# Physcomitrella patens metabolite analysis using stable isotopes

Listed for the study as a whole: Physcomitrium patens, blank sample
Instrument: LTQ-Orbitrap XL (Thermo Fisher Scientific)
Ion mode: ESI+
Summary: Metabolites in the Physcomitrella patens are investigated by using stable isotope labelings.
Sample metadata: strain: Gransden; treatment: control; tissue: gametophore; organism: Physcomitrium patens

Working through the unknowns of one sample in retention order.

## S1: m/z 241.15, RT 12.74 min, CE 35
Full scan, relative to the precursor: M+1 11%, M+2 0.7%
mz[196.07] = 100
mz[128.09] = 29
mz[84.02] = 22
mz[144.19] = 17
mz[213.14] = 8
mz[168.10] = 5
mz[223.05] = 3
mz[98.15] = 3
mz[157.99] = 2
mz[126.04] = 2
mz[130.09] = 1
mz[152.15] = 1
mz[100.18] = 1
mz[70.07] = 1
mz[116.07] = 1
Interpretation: Best ion formula, uncertain: C12H21N2O3+. The call may need more than this one scan.

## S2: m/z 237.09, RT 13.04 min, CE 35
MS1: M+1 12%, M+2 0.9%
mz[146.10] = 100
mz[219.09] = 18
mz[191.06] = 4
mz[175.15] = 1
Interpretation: Best ion formula, uncertain: C11H13N2O4+. The call may need more than this one scan. Confidence 0.77.
Ranked candidates for C11H12N2O4 [M+H]+: 3-(3-hydroxy-2-oxo-2,3-dihydro-1H-indol-3-yl)-alanine, NC(CC1(O)C(=O)Nc2ccccc21)C(=O)O (0.25); O=C(O)C(Cc1c[nH]c2ccc(O)cc12)NO (0.04); Formylkynurenine, NC(CC(=O)c1ccccc1NC=O)C(=O)O (0.03); something else (0.68)

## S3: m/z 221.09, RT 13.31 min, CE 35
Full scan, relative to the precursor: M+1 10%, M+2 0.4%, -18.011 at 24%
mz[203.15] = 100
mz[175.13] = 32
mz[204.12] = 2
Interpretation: Best ion formula, uncertain: C11H13N2O3+. The call may need more than this one scan.

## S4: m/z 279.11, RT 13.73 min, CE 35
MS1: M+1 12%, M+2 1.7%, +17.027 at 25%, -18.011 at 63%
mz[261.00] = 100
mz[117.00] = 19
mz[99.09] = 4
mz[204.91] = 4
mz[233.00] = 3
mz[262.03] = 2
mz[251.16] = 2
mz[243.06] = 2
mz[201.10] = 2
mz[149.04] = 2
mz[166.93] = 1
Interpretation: Best ion formula, uncertain: C11H19O8+. The call may need more than this one scan.

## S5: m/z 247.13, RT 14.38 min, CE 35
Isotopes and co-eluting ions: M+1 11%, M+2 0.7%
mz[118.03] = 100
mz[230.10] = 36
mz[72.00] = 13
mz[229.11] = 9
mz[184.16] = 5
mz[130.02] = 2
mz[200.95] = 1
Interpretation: Best ion formula, uncertain: C10H19N2O5+. The call may need more than this one scan.

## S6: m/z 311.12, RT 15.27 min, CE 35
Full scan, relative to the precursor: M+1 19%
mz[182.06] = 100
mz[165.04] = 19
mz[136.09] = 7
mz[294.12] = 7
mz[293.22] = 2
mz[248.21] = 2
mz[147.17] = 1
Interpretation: [M+H]+ of C14H18N2O6; probably Glutamyltyrosine, NC(CCC(=O)NC(Cc1ccc(O)cc1)C(=O)O)C(=O)O or a near isomer. This scan alone may not settle the call. Confidence 0.70.
Ranked candidates for C14H18N2O6 [M+H]+: Glutamyltyrosine, NC(CCC(=O)NC(Cc1ccc(O)cc1)C(=O)O)C(=O)O (0.28); alpha-Glutamyl-Tyrosine, NC(CCC(=O)O)C(=O)NC(Cc1ccc(O)cc1)C(=O)O (0.05); something else (0.67)

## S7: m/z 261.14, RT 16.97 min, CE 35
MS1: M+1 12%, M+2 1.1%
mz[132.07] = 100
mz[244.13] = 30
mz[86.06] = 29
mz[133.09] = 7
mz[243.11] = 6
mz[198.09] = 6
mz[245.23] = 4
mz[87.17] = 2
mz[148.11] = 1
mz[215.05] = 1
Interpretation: Ion C11H21N2O5+, likely [M+H]+ of C11H20N2O5; structure open. This scan alone may not settle the call. Confidence 0.89.
Ranked candidates for C11H20N2O5 [M+H]+: gamma-Glutamylleucine, CC(C)CC(NC(=O)CCC(N)C(=O)O)C(=O)O (0.10); something else (0.90)

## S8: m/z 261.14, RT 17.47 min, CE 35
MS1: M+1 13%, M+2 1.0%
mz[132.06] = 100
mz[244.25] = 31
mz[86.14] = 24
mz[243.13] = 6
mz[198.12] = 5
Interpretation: Composition C11H21N2O5+; not identified further. This scan alone may not settle the call.

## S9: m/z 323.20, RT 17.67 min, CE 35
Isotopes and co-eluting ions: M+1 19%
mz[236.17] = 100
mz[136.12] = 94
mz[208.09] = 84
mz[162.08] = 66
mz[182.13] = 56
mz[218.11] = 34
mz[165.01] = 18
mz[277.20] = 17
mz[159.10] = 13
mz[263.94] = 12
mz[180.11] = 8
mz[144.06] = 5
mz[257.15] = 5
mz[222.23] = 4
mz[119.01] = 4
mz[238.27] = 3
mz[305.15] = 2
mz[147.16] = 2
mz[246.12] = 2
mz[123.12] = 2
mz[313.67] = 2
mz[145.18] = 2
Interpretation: Best ion formula, uncertain: C17H27N2O4+. The call may need more than this one scan.

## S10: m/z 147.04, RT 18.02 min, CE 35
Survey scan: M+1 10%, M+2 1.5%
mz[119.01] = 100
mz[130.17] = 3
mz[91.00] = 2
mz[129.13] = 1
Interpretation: Best ion formula, uncertain: C9H7O2+. The call may need more than this one scan.

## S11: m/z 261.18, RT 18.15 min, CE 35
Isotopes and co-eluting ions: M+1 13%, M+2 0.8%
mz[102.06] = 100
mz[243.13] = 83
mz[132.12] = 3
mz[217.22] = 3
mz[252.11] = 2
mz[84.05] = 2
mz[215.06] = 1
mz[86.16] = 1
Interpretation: Best ion formula, uncertain: C12H25N2O4+. The call may need more than this one scan.

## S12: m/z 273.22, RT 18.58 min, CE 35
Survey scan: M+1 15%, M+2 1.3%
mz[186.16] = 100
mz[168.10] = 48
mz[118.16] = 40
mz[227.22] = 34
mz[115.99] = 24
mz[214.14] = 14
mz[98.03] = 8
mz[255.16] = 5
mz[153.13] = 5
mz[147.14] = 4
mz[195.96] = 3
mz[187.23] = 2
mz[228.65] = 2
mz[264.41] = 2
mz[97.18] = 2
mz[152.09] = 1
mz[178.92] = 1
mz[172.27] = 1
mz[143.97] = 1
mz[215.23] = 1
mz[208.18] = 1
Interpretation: Best ion formula, uncertain: C14H29N2O3+. The call may need more than this one scan.

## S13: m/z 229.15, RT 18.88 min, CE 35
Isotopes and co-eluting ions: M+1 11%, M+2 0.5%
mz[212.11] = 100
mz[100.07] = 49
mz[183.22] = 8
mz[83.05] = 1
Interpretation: Best ion formula, uncertain: C11H21N2O3+. The call may need more than this one scan.

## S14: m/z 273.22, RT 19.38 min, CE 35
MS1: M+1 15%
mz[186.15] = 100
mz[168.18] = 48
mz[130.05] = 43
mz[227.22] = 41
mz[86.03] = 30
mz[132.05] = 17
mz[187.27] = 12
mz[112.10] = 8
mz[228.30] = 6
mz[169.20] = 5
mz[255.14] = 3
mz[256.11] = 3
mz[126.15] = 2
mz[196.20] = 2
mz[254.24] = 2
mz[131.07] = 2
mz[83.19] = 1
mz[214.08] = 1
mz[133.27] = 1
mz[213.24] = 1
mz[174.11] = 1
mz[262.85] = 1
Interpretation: Best ion formula, uncertain: C14H29N2O3+. The call may need more than this one scan.

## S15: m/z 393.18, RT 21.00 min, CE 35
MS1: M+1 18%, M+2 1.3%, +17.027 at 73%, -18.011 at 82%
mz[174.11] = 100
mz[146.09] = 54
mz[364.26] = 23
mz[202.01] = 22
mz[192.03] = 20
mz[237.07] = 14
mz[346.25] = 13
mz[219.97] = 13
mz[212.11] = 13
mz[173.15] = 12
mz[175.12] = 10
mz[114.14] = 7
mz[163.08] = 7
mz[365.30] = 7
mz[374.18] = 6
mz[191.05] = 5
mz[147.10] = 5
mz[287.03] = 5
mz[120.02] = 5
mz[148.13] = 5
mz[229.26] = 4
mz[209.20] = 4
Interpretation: Best ion formula, uncertain: C16H26N4NaO6+. The call may need more than this one scan. Confidence 0.53.

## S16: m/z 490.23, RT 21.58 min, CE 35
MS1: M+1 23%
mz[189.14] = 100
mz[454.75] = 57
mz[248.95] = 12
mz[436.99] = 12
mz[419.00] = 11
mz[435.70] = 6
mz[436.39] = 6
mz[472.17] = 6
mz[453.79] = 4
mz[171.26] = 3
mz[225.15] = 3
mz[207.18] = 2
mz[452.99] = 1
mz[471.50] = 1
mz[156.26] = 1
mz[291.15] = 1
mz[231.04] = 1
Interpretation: Best ion formula, uncertain: C22H36NO11+. The call may need more than this one scan.

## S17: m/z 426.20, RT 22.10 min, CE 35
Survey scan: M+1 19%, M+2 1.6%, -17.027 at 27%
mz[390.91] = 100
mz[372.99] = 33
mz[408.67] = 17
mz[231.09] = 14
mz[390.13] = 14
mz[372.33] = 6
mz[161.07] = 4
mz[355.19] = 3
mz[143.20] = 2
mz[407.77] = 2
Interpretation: Best ion formula, uncertain: C17H32NO11+. The call may need more than this one scan.

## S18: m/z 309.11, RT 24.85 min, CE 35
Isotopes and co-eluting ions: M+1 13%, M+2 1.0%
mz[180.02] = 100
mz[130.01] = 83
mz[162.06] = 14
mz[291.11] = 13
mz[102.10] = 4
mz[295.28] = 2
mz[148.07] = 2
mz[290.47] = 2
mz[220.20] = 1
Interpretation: Best ion formula, uncertain: C14H17N2O6+. The call may need more than this one scan.

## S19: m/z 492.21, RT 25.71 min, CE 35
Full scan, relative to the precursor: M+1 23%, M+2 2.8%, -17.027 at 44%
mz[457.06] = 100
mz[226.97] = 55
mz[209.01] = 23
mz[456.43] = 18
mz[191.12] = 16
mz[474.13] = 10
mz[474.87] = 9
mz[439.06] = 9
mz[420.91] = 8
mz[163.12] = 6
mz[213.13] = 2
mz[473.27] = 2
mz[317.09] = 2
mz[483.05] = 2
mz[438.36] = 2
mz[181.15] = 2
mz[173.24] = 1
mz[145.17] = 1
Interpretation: Best ion formula, uncertain: C21H34NO12+. The call may need more than this one scan.

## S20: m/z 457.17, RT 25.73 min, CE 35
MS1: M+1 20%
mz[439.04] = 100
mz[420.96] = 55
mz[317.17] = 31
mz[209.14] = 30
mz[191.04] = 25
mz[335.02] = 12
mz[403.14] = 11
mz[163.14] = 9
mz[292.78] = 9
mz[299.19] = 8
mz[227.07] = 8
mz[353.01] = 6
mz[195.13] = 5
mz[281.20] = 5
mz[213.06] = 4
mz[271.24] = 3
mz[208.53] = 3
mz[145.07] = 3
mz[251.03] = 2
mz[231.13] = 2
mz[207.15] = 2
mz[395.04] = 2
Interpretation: Best ion formula, uncertain: C21H29O11+. The call may need more than this one scan.

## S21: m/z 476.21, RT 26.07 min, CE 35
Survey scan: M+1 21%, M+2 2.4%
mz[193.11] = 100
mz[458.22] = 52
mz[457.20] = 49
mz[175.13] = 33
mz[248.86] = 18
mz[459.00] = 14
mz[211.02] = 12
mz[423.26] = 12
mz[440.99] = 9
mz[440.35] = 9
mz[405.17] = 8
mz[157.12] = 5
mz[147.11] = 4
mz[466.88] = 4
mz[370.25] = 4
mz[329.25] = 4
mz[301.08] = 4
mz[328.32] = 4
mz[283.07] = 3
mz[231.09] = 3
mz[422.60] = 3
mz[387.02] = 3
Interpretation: Best ion formula, uncertain: C21H34NO11+. The call may need more than this one scan. Confidence 0.76.

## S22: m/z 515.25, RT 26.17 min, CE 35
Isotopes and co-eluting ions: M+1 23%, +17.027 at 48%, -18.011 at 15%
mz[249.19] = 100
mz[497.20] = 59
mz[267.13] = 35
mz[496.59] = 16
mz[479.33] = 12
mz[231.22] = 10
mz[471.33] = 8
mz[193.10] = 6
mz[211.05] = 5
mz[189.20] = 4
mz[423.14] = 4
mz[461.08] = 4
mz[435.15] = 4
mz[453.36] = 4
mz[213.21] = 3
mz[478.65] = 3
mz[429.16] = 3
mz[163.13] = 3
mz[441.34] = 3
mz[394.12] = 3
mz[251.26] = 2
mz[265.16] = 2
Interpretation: Best ion formula, uncertain: C25H39O11+. The call may need more than this one scan.
